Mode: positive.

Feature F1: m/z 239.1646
59.0497|40
101.0600|157 "C5H9O2+"
105.0338|110 "C7H5O+"
121.1015|248 "C9H13+"
123.0808|999
124.0843|55
139.1123|69 "C9H15O+"
145.1015|24
149.0600|25
163.0758|79
163.1121|124 "C11H15O+ (loss of C3H8O2)"
179.1077|31
181.1228|33
185.1326|26
203.1434|35
Call: Ion C14H23O3+, likely [M+H]+ of C14H22O3; structure open. Estimated probability 0.85. Observed at 3.9 min.

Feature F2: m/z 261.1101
57.0342|43 "C3H5O+"
59.9850|36
95.0858|86 "C7H11+"
97.0649|175 "C6H9O+"
99.0441|50 "C5H7O2+"
99.0804|119 "C6H11O+"
101.0599|72 "C5H9O2+"
109.0651|95 "C7H9O+"
109.1015|133 "C8H13+"
113.0598|88 "C6H9O2+"
113.9770|47
115.0760|49 "C6H11O2+"
123.0808|168
123.1172|72 "C9H15+"
137.0970|78 "C9H13O+"
165.0914|60 "C10H13O2+ (loss of C3H5NaO2)"
167.0699|55 "C9H11O3+ (loss of C4H7NaO)"
169.0861|295 "C9H13O3+ (loss of C4H5NaO)"
179.1072|55 "C11H15O2+ (loss of C2H3NaO2)"
179.1433|55
185.0813|61 "C9H13O4+ (loss of C4H5Na)"
261.1108|999 "C13H18NaO4+ precursor"
Call: Ion formula probably C13H18NaO4+. Estimated probability 0.55. Observed at 3.9 min.

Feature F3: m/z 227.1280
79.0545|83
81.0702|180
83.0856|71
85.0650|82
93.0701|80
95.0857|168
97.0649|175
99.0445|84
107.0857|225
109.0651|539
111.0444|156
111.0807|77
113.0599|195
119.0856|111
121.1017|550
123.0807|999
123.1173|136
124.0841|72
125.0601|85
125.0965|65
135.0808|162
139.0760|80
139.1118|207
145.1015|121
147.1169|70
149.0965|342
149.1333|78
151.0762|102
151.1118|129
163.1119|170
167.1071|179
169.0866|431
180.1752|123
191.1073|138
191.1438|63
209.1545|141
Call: Formula candidates: C12H19O4+ (93% of fragment height). If C12H19O4+: main product ions: 191.1073 C12H15O2+, 169.0866 C9H13O3+, 167.1071 C10H15O2+, 163.1119 C11H15O+, 151.1118 C10H15O+, 151.0762 C9H11O2+, 149.1333 C11H17+, 149.0965 C10H13O+, 147.1169 C11H15+, 145.1015 C11H13+, 139.1118 C9H15O+, 139.0760 C8H11O2+, 135.0808 C9H11O+, 125.0965 C8H13O+, 125.0601 C7H9O2+, 123.1173 C9H15+, 121.1017 C9H13+, 119.0856 C9H11+, 113.0599 C6H9O2+, 111.0807 C7H11O+, 111.0444 C6H7O2+, 109.0651 C7H9O+, 107.0857 C8H11+, 99.0445 C5H7O2+, 97.0649 C6H9O+, 95.0857 C7H11+, 93.0701 C7H9+, 85.0650 C5H9O+, 83.0856 C6H11+, 81.0702 C6H9+, 79.0545 C6H7+. Neutral losses: C2H4O2 to 167.1071, CH2O2 + H2O to 163.1119, C5H8O4 to 95.0857, C6H10O4 to 81.0702. Observed at 4.0 min.

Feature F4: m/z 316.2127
74.0969|68
85.0649|57 "C5H9O+"
95.0856|51 "C7H11+"
97.0648|79 "C6H9O+"
99.0440|115 "C5H7O2+"
105.0332|48 "C7H5O+"
106.0654|999
109.1017|74 "C8H13+"
111.0444|132 "C6H7O2+"
111.0801|73 "C7H11O+"
113.0600|79 "C6H9O2+"
115.0759|83 "C6H11O2+"
121.1017|47 "C9H13+"
134.9137|44
137.0967|92 "C9H13O+"
149.0600|246 "C9H9O2+"
150.0640|116
153.0912|54 "C9H13O2+"
179.1070|54
181.0826|50
190.9137|49
223.9993|47
243.1118|52
249.1879|54
298.7007|50
Call: Ion formula probably C16H30NO5+. A better scan would help confirm this. Estimated probability 0.80. Observed at 4.0 min.

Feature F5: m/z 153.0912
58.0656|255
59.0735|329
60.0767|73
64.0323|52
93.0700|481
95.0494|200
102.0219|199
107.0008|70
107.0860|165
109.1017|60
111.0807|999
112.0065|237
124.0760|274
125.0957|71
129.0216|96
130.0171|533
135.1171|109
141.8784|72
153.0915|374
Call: Ion formula probably C9H13O2+. May be an in-source fragment. Observed at 4.1 min.

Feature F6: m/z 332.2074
55.0549|149 "C4H7+"
57.0341|155 "C3H5O+"
59.0497|146 "C3H7O+"
69.0703|246 "C5H9+"
71.0494|137 "C4H7O+"
74.0969|106
79.0543|101 "C6H7+"
81.0702|108 "C6H9+"
85.0287|104 "C4H5O2+"
85.0652|84 "C5H9O+"
93.0701|182 "C7H9+"
95.0493|124 "C6H7O+"
95.0855|328 "C7H11+"
97.0650|999 "C6H9O+"
99.0442|322 "C5H7O2+"
101.0600|474 "C5H9O2+"
107.0853|107 "C8H11+"
109.0651|380 "C7H9O+"
111.0440|124 "C6H7O2+"
111.0807|270 "C7H11O+"
113.0599|617 "C6H9O2+"
115.0757|412 "C6H11O2+"
121.0653|109 "C8H9O+"
121.1016|71 "C9H13+"
123.0807|277
125.0600|169 "C7H9O2+"
125.0963|92 "C8H13O+"
127.0758|85 "C7H11O2+"
131.0709|168 "C6H11O3+"
135.0810|83 "C9H11O+"
137.0965|205 "C9H13O+"
149.0604|257 "C9H9O2+"
150.0634|175
164.9205|121
169.0860|248 "C9H13O3+"
233.0642|71
Call: Ion C16H30NO6+, likely [M+NH4]+ of C16H26O6; structure open. Estimated probability 0.87. Observed at 4.1 min.

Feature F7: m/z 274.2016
59.0495|51 "C3H7O+"
67.0547|55 "C5H7+"
69.0339|79 "C4H5O+"
69.0702|81 "C5H9+"
81.0702|177 "C6H9+"
85.0652|182 "C5H9O+"
93.0699|90 "C7H9+"
95.0856|208 "C7H11+"
97.0650|254 "C6H9O+"
97.1016|54 "C7H13+"
99.0442|124 "C5H7O2+"
99.0807|583 "C6H11O+"
101.0600|354 "C5H9O2+"
107.0855|100 "C8H11+"
109.0649|138 "C7H9O+"
109.1014|94 "C8H13+"
111.0442|97 "C6H7O2+"
111.0807|240 "C7H11O+"
113.0599|374 "C6H9O2+"
121.1016|999 "C9H13+"
123.0802|185
123.1168|72 "C9H15+"
125.0963|177 "C8H13O+"
127.0752|52 "C7H11O2+"
127.1118|169 "C8H15O+"
137.0967|65 "C9H13O+"
139.1123|106 "C9H15O+"
147.1171|69 "C11H15+"
151.1125|58
163.1115|61 "C11H15O+"
169.0862|76
175.1128|73 "C12H15O+ (loss of C2H13NO3)"
193.1232|271 "C12H17O2+ (loss of C2H11NO2)"
211.1337|117 "C12H19O3+ (loss of C2H9NO)"
221.1191|189
239.1278|170
Call: Ion C14H28NO4+, likely [M+NH4]+ of C14H24O4; structure open. Estimated probability 0.83. Observed at 4.1 min.

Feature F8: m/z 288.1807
57.0341|274 "C3H5O+"
59.0496|185 "C3H7O+"
67.0547|200 "C5H7+"
69.0702|287 "C5H9+"
83.0858|213 "C6H11+"
93.0698|229 "C7H9+"
95.0857|355 "C7H11+"
97.0651|593 "C6H9O+"
99.0442|436 "C5H7O2+"
101.0599|410 "C5H9O2+"
107.0859|207 "C8H11+"
109.1016|999 "C8H13+"
111.0445|289 "C6H7O2+"
111.0808|587 "C7H11O+"
113.0599|625 "C6H9O2+"
115.0755|561 "C6H11O2+"
119.0862|273 "C9H11+"
121.1016|284 "C9H13+"
122.0604|190
123.0809|422
123.1171|278 "C9H15+"
135.0812|190 "C9H11O+"
137.0965|270 "C9H13O+"
139.0759|206 "C8H11O2+"
149.1330|860 "C11H17+"
153.0909|187 "C9H13O2+"
165.1643|245 "C12H21+"
179.1073|680 "C11H15O2+"
189.1644|420
193.0869|199 "C11H13O3+ (loss of C3H13NO2)"
217.1594|494
225.1850|193
235.1702|393
245.0795|296
246.0880|442
253.1799|335
Call: Ion formula probably C14H26NO5+. Estimated probability 0.76. Observed at 4.1 min.

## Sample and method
Organism: Homo sapiens
Acquired on: Q Exactive
Sample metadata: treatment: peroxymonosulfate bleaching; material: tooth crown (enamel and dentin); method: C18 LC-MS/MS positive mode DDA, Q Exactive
Study: phase 3 300 human teeth samples
Keywords: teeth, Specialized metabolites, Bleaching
